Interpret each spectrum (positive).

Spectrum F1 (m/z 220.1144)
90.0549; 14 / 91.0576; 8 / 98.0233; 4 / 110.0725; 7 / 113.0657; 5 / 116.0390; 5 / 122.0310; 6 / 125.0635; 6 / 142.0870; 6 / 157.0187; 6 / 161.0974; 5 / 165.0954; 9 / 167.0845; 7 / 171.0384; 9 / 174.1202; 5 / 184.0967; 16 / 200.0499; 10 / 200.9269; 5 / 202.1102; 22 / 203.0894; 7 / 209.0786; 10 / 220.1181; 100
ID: Neutral losses: NH3 to 203.0894. Eluted at 52 s.

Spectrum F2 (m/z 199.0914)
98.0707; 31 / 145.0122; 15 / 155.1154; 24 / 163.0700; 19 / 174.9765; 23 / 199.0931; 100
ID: Ion formula probably C8H16NaO4+. Another ion of the same compound would help confirm this. Eluted at 62 s.

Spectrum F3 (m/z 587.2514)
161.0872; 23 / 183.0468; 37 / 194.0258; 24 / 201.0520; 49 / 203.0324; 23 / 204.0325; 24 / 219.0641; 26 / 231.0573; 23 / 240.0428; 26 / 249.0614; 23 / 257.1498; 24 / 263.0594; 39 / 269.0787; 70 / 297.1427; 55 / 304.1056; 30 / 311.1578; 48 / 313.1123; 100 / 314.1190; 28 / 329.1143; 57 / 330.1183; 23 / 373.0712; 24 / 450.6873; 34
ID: Tentative formulas, best first: C29H39N4O7S+ 0.20. Eluted at 119 s.

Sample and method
Organism or sample type: Homo sapiens
Mass spectrometer: maXis
Preparation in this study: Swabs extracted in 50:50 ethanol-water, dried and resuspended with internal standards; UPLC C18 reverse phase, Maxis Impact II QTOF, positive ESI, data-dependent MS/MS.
This injection: clinical group: healthy; time: Week 4; method: reverse phase C18, positive ESI, Maxis Impact II; material: skin swab, armpit
Dataset: Lululemon clothes study
